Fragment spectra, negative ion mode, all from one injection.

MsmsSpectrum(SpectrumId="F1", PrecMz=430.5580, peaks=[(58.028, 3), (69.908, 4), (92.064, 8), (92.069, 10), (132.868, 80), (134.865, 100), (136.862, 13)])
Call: Reads as inorganic or metal-containing ion. (p = 0.80). Retention time: 31.6 min. Collision energy 77.

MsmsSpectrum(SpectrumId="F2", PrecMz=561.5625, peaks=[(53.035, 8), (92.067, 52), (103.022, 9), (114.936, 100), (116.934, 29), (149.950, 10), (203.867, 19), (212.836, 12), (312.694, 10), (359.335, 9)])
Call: Reads as inorganic or metal-containing ion. (p = 0.80). Retention time: 31.6 min. Collision energy 77.

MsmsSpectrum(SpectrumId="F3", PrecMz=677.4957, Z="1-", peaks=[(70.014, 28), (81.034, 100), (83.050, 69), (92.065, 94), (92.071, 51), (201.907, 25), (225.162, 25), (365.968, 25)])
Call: Not annotated. Retention time: 31.6 min. Collision energy 77.

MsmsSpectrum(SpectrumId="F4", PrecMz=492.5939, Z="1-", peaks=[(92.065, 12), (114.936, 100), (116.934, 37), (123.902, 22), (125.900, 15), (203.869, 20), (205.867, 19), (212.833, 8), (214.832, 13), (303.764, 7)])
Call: Reads as inorganic or metal-containing ion. (p = 0.80). Retention time: 31.6 min. Collision energy 77.

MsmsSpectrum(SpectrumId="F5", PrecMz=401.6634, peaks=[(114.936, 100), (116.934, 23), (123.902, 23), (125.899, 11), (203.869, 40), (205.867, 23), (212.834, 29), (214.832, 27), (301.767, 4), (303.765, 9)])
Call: Reads as inorganic or metal-containing ion. (p = 0.80). Retention time: 31.6 min. Collision energy 77.

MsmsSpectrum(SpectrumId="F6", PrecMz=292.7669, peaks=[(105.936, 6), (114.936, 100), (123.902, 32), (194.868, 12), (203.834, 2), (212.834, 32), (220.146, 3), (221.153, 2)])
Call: Reads as inorganic or metal-containing ion. (p = 0.80). Retention time: 31.6 min. Collision energy 77.

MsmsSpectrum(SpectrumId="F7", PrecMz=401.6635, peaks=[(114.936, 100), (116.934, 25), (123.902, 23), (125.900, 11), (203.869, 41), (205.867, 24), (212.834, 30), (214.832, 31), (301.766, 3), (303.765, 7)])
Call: Reads as inorganic or metal-containing ion. (p = 0.80). Retention time: 31.6 min. Collision energy 77.

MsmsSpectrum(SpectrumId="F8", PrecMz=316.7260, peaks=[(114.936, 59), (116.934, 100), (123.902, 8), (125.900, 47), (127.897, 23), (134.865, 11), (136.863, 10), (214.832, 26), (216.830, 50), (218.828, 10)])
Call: Reads as inorganic or metal-containing ion. (p = 0.80). Retention time: 31.6 min. Collision energy 77.

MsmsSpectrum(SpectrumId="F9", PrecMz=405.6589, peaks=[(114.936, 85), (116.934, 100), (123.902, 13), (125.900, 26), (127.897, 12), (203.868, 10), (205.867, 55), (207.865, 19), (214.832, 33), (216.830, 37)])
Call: Reads as inorganic or metal-containing ion. (p = 0.80). Retention time: 31.6 min. Collision energy 77.

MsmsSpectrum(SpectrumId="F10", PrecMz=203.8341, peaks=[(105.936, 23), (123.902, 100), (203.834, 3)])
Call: Reads as inorganic or metal-containing ion. (p = 0.80). Retention time: 31.6 min. Collision energy 77.

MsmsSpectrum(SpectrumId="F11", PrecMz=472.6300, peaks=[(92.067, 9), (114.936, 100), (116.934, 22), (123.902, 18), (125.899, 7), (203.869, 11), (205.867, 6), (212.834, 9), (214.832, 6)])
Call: Reads as inorganic or metal-containing ion. (p = 0.80). Retention time: 31.6 min. Collision energy 77.

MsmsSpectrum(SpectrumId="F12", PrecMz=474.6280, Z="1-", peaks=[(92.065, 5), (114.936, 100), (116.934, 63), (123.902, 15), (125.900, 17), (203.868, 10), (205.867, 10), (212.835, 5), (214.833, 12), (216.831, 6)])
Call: Reads as inorganic or metal-containing ion. (p = 0.80). Retention time: 31.6 min. Collision energy 77.

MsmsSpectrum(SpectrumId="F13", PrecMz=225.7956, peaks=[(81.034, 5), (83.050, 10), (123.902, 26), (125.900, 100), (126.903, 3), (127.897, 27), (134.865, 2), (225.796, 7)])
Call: No annotation. Retention time: 31.6 min. Collision energy 77.

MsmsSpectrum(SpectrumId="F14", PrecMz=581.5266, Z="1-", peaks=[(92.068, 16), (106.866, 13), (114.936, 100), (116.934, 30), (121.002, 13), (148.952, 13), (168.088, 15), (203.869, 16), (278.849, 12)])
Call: Reads as inorganic or metal-containing ion. (p = 0.80). Retention time: 31.6 min. Collision energy 77.

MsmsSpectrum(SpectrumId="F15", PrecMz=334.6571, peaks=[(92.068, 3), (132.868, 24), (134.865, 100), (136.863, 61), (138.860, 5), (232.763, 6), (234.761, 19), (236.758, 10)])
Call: Reads as inorganic or metal-containing ion. (p = 0.80). Retention time: 31.6 min. Collision energy 77.

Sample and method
Mass spectrometer: Thermo Q Exactive Orbitrap
Sample: run type: pooled QC; method: MS/MS negative mode; material: Cultured cells; chromatography: HILIC; SeQuant ZIC-pHILIC (150 x 4.2 mm, 5 um)
Data set: Chemoresistant Cancer Cell Lines are Characterized by Migratory, Amino Acid Metabolism, Protein Catabolism and IFN1 Signalling Perturbations
Accession: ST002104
